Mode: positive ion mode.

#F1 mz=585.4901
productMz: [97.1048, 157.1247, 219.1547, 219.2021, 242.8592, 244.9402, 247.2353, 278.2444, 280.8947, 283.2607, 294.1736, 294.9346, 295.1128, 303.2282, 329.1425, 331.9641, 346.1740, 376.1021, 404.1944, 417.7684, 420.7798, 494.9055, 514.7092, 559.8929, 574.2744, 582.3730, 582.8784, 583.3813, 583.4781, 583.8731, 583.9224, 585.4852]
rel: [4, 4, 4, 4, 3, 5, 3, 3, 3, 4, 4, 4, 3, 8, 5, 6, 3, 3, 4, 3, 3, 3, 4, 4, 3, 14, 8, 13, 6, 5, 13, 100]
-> Tentative composition C38H65O4+. This scan alone may not settle the call. Retention time: 558 s.

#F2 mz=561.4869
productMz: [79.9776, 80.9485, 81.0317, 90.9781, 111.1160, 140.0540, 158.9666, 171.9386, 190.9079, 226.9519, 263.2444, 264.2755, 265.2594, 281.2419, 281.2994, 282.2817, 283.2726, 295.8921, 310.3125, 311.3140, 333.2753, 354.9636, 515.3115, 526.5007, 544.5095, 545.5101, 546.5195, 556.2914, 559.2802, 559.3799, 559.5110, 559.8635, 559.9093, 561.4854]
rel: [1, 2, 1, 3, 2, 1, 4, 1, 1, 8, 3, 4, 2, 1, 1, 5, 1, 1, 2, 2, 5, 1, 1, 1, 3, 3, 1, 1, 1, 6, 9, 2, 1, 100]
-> Tentative composition C34H66NaO4+. Another ion of the same compound would help confirm this. Retention time: 559 s.

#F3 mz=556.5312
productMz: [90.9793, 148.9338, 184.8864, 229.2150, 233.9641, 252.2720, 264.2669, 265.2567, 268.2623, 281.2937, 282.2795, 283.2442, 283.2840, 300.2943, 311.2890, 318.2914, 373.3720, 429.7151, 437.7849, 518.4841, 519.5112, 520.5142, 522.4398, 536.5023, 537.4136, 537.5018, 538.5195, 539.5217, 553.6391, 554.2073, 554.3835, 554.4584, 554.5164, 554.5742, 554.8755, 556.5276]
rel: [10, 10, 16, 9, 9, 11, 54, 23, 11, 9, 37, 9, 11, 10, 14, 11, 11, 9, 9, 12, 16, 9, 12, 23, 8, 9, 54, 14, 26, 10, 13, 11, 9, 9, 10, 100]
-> C34H70NO4+; most likely C34H69NO4 as [M+H]+. No structure assigned. Retention time: 562 s.

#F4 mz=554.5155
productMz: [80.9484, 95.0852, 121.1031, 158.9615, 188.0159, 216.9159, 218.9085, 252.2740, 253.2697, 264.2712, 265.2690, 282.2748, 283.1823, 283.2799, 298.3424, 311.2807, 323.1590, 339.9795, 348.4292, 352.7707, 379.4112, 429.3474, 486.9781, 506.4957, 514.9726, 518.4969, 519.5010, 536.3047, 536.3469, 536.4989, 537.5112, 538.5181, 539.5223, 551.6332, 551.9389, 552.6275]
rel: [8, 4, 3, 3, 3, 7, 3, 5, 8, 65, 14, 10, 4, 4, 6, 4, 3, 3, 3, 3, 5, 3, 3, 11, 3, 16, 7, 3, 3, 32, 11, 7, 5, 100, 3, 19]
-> The ion is C34H68NO4+. This scan alone may not settle the call. Retention time: 564 s.

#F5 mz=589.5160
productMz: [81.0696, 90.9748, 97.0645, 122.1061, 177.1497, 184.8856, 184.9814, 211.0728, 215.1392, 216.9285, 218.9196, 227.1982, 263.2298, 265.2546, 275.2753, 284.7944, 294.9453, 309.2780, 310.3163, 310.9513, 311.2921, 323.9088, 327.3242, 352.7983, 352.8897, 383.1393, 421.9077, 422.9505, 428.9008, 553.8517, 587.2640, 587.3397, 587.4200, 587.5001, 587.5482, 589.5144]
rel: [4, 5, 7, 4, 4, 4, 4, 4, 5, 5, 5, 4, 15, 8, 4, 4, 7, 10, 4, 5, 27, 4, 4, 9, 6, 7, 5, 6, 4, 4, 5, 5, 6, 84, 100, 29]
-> Tentative composition C36H70NaO4+. This scan alone may not settle the call. Retention time: 565 s.

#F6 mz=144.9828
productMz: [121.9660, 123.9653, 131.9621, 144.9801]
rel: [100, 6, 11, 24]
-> Likely inorganic or metal-containing ion. Retention time: 565 s.

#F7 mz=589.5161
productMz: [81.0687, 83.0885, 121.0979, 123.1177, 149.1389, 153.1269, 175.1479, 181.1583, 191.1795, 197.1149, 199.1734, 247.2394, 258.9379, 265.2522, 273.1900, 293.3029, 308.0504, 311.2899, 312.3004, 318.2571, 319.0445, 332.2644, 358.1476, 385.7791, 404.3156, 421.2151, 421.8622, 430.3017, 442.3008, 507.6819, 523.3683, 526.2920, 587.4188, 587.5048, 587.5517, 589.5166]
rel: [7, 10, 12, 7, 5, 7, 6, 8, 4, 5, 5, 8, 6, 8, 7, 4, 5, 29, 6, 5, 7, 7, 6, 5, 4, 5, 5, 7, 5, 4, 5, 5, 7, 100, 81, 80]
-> Tentative composition C36H70NaO4+. This scan alone may not settle the call. Retention time: 566 s.

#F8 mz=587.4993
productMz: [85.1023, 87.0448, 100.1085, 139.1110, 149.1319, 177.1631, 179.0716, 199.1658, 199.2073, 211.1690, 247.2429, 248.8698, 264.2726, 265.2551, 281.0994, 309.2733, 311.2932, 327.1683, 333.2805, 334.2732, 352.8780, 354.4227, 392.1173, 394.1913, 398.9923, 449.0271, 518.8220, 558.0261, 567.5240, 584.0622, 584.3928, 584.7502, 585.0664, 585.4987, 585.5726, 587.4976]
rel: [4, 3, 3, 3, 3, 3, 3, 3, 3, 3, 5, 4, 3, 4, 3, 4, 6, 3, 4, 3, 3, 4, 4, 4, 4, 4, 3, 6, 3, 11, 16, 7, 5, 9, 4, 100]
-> Tentative composition C36H68NaO4+. This scan alone may not settle the call. Retention time: 567 s.

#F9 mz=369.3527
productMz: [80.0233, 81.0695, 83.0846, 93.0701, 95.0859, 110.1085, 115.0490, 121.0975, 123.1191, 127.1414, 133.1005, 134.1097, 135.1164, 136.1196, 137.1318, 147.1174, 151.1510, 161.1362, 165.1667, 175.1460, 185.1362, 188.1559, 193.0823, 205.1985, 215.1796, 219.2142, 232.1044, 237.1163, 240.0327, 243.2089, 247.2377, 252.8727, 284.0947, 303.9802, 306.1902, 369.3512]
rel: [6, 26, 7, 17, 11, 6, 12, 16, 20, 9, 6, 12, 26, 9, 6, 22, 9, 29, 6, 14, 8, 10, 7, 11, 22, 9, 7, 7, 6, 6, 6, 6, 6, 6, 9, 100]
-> Tentative composition C27H45+. Retention time: 568 s.

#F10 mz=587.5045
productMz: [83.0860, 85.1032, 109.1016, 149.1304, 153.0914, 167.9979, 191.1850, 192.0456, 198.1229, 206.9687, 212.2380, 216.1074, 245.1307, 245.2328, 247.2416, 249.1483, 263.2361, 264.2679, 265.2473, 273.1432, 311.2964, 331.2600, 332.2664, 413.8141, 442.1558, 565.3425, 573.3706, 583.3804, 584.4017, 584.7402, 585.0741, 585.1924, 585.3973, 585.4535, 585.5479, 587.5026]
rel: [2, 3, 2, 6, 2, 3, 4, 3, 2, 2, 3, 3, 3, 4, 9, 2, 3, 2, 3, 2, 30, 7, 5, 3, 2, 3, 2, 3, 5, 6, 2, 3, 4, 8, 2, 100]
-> Tentative composition C38H67O4+. Retention time: 568 s.

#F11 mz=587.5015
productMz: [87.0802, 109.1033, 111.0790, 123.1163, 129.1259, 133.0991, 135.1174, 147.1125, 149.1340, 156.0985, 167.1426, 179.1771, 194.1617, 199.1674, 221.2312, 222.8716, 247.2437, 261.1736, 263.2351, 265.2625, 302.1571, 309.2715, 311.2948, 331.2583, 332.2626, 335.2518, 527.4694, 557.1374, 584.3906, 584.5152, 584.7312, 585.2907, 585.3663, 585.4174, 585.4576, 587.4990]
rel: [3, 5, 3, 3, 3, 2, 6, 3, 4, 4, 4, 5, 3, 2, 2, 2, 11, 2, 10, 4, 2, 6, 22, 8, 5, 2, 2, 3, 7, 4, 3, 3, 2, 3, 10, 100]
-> The ion is C36H68NaO4+. Another ion of the same compound would help confirm this. Retention time: 569 s.

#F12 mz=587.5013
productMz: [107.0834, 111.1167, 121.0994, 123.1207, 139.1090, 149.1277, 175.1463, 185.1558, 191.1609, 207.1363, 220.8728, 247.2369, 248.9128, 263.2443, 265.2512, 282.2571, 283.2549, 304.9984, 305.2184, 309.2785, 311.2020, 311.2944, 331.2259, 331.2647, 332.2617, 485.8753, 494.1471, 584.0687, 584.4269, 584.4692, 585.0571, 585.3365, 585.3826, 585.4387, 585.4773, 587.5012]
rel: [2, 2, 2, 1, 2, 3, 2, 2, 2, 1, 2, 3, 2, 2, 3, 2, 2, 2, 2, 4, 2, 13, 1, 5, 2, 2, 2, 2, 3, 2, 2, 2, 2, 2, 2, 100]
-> Tentative composition C36H68NaO4+. This scan alone may not settle the call. Retention time: 570 s.

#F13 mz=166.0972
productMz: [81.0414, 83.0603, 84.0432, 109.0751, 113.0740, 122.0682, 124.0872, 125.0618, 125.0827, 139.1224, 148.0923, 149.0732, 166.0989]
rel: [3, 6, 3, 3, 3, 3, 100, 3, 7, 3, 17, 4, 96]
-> C8H12N3O+; most likely C8H11N3O as [M+H]+. No structure assigned. Retention time: 572 s.
Fragment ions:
  166.0989 = C8H12N3O+ precursor
  124.0872 = C6H10N3+ (loss of C2H2O)
  83.0603 = C4H7N2+ (loss of C4H5NO)
Structure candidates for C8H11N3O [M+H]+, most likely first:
  N-(2,5-dimethylpyrimidin-4-yl)acetamide, CC(=O)Nc1nc(C)ncc1C (in silico): 0.09
  CC(=O)Nc1cnc(C)nc1C (in silico): 0.04
  CC(=O)Nc1nc(C)cnc1C (in silico): 0.04
  not listed: 0.83

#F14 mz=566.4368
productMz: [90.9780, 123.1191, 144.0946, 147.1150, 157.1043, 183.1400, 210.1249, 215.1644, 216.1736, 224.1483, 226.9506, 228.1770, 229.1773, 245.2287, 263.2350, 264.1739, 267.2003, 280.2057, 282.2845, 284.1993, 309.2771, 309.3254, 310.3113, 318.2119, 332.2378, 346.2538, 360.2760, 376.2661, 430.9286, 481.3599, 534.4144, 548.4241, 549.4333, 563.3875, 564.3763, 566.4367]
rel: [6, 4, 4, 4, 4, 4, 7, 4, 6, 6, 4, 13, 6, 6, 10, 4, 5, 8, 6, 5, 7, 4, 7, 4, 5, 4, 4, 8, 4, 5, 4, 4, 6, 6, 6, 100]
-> Tentative composition C33H60NO6+. This scan alone may not settle the call. Retention time: 574 s.

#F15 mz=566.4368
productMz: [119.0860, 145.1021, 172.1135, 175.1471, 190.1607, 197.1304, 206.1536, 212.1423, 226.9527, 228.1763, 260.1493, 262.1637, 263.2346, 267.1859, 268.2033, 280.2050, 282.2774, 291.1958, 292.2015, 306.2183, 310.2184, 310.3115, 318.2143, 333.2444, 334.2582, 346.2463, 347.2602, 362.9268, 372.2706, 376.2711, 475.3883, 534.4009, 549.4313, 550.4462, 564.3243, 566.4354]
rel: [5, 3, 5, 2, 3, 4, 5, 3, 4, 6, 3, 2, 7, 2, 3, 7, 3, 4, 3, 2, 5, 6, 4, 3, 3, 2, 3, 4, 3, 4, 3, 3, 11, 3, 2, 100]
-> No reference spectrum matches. No formula scored well. Small ions: 145.1021 C11H13+, 119.0860 C9H11+. Retention time: 575 s.

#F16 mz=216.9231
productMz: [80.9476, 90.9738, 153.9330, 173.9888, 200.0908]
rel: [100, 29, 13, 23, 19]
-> Tentative composition C5H4Cl3O3+. This scan alone may not settle the call. Retention time: 576 s.

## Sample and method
Sample origin: Homo sapiens
MS platform: impact
Study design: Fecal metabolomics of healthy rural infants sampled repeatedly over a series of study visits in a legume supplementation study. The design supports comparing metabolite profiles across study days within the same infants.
Sample: extract: ethanol-water (9:1); material: feces; method: C18 reverse phase, ESI positive, Maxis Impact HD; time: day 24; clinical group: healthy
Data set: Malawi Legume Study
